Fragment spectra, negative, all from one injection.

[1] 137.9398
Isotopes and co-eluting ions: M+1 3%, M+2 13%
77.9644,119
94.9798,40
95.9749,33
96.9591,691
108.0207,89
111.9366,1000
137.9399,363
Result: Likely inorganic or metal-containing ion. (p = 0.80). Observed at 900 s. Energy setting: 30.

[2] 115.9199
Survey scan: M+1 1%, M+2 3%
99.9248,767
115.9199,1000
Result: Likely inorganic or metal-containing ion. A better scan would help confirm this. (p = 0.78). Observed at 901 s. Energy setting: 30.

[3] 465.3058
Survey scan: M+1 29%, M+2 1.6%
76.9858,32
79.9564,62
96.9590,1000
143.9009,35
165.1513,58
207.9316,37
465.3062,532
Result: The ion is C27H45O4S-. A better scan would help confirm this. Observed at 901 s. Energy setting: 30.

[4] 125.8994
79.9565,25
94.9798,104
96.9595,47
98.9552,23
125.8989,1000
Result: Likely inorganic or metal-containing ion. A better scan would help confirm this. (p = 0.78) The spectrum may be mixed. Observed at 902 s. Energy setting: 30.

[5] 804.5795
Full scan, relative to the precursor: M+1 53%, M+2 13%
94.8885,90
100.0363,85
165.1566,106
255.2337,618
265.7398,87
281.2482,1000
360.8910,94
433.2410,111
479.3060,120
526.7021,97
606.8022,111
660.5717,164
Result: Ion formula probably C43H83NO10P-. Observed at 902 s. Energy setting: 30.

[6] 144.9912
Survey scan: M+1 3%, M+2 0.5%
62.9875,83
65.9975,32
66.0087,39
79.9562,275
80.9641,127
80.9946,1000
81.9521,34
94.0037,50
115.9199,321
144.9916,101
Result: Likely inorganic or metal-containing ion. A better scan would help confirm this. (p = 0.78). Observed at 902 s. Energy setting: 30.

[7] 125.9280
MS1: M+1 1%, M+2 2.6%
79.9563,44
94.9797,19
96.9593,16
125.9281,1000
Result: Likely inorganic or metal-containing ion. A better scan would help confirm this. (p = 0.78). Observed at 902 s. Energy setting: 30.

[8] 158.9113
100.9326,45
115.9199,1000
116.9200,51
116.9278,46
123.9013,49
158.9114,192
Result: Likely inorganic or metal-containing ion. (p = 0.80) The spectrum may be mixed. Observed at 902 s. Energy setting: 30.

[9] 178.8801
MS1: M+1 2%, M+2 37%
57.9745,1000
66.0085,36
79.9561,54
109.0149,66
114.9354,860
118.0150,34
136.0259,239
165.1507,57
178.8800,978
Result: Likely inorganic or metal-containing ion. (p = 0.80). Observed at 903 s. Energy setting: 30.

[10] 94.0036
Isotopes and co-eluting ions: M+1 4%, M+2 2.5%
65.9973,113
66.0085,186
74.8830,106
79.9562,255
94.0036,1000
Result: Likely inorganic or metal-containing ion. A better scan would help confirm this. (p = 0.78). Observed at 903 s. Energy setting: 30.

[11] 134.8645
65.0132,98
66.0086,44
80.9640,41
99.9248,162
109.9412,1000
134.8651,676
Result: Likely inorganic or metal-containing ion. (p = 0.80) The spectrum may be mixed. Observed at 903 s. Energy setting: 30.

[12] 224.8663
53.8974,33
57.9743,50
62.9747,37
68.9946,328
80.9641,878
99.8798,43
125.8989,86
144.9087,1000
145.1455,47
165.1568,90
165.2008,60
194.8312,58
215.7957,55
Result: Likely inorganic or metal-containing ion. (p = 0.80). Observed at 903 s. Energy setting: 30.

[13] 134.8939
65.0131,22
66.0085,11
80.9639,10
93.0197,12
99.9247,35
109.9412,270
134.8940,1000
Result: Likely inorganic or metal-containing ion. (p = 0.80). Observed at 904 s. Energy setting: 30.

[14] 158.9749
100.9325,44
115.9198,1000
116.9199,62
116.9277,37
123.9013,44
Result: Likely inorganic or metal-containing ion. (p = 0.80) The spectrum may be mixed. Observed at 904 s. Energy setting: 30.

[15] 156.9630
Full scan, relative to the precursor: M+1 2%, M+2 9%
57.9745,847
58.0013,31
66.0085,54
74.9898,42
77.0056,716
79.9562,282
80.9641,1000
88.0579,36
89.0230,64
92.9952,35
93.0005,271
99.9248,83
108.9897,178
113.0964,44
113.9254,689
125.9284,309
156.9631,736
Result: Likely inorganic or metal-containing ion. (p = 0.80). Observed at 904 s. Energy setting: 30.

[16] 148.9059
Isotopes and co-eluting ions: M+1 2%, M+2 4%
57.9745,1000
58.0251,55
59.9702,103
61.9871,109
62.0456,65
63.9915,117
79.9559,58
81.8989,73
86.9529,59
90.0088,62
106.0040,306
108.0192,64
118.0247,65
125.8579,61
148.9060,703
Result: Likely inorganic or metal-containing ion. (p = 0.80). Observed at 904 s. Energy setting: 30.

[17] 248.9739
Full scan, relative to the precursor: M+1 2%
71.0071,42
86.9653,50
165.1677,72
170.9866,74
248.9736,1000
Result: Likely inorganic or metal-containing ion. A better scan would help confirm this. (p = 0.78). Observed at 905 s. Energy setting: 30.

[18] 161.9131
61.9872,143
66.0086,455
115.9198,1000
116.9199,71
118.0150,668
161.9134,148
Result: Likely inorganic or metal-containing ion. (p = 0.80) The spectrum may be mixed. Observed at 906 s. Energy setting: 30.

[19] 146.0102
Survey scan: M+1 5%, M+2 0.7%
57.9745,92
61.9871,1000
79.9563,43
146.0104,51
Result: Likely inorganic or metal-containing ion. A better scan would help confirm this. (p = 0.78). Observed at 906 s. Energy setting: 30.

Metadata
Sample origin: Homo sapiens
Acquired on: Thermo Q Exactive Orbitrap
Time: 24 h
Treatment: normoxia (control)
Material: cultured cells
Method: negative mode, reversed phase
Strain: 5637 bladder cancer cell line
Sample: sample source: 5637 cells
Project: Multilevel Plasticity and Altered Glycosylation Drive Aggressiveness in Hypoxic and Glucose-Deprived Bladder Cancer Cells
